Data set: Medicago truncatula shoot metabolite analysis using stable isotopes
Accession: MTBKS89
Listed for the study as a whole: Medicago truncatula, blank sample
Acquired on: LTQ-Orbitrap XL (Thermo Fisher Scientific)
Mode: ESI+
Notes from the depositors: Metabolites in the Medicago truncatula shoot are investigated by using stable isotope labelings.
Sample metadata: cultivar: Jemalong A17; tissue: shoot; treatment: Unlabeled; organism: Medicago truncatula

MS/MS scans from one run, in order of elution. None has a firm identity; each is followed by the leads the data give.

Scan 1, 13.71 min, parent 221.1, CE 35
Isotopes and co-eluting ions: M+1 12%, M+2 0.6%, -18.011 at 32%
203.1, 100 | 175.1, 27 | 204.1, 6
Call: Best ion formula, uncertain: C11H13N2O3+. This spectrum alone may not be enough to confirm it.

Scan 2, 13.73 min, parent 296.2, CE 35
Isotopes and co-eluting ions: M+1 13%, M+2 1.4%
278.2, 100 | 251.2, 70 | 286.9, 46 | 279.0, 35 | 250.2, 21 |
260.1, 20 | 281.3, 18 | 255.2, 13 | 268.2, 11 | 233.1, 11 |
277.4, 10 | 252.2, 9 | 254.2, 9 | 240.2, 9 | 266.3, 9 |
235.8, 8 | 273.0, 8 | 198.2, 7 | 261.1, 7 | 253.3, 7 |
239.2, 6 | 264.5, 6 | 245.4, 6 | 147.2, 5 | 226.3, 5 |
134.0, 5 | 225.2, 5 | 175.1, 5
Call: Best ion formula, uncertain: C12H26NO7+. This spectrum alone may not be enough to confirm it.

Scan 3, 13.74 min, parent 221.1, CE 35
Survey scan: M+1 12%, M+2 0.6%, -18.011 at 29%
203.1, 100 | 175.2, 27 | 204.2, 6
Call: Best ion formula, uncertain: C11H13N2O3+. This spectrum alone may not be enough to confirm it.

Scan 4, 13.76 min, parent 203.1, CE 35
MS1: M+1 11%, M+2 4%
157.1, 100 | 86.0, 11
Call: Best ion formula, uncertain: C11H11N2O2+. This spectrum alone may not be enough to confirm it.

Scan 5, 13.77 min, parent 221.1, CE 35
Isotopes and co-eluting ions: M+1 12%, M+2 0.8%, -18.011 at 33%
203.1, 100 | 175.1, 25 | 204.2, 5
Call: Best ion formula, uncertain: C11H13N2O3+. This spectrum alone may not be enough to confirm it.

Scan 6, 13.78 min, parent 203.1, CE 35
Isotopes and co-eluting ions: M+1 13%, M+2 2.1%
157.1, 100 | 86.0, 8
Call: Best ion formula, uncertain: C11H11N2O2+. This spectrum alone may not be enough to confirm it.

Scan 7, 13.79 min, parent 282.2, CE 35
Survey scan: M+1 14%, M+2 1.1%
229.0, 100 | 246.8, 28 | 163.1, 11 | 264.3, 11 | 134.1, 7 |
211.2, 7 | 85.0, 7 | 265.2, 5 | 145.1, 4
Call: Best ion formula, uncertain: C11H24NO7+. This spectrum alone may not be enough to confirm it.

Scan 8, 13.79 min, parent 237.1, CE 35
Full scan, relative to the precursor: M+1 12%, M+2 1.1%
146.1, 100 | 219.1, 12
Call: Best ion formula, uncertain: C11H13N2O4+. This spectrum alone may not be enough to confirm it.

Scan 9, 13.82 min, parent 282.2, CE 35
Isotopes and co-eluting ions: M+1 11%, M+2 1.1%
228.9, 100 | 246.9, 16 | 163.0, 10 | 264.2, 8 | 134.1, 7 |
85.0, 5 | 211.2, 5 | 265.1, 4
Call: Best ion formula, uncertain: C11H24NO7+. This spectrum alone may not be enough to confirm it.

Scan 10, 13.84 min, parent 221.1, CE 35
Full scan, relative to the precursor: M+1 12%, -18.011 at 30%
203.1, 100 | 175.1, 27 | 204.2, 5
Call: Best ion formula, uncertain: C11H13N2O3+. This spectrum alone may not be enough to confirm it.

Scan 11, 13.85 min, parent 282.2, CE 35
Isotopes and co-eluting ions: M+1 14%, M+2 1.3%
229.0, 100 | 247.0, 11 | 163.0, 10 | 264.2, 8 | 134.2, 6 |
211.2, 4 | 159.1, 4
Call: Best ion formula, uncertain: C11H24NO7+. This spectrum alone may not be enough to confirm it.

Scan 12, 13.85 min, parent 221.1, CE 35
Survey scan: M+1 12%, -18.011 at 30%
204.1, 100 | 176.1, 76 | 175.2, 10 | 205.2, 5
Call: Best ion formula, uncertain: C11H13N2O3+. This spectrum alone may not be enough to confirm it.

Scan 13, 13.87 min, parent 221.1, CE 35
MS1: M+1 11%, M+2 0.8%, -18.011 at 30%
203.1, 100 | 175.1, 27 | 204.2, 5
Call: Best ion formula, uncertain: C11H13N2O3+. This spectrum alone may not be enough to confirm it.

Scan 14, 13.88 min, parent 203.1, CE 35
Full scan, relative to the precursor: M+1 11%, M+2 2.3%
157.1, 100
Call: Best ion formula, uncertain: C11H11N2O2+. This spectrum alone may not be enough to confirm it.

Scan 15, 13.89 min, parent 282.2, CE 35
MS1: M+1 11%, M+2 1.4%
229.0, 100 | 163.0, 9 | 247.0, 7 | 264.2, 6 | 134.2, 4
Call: Best ion formula, uncertain: C11H24NO7+. This spectrum alone may not be enough to confirm it.
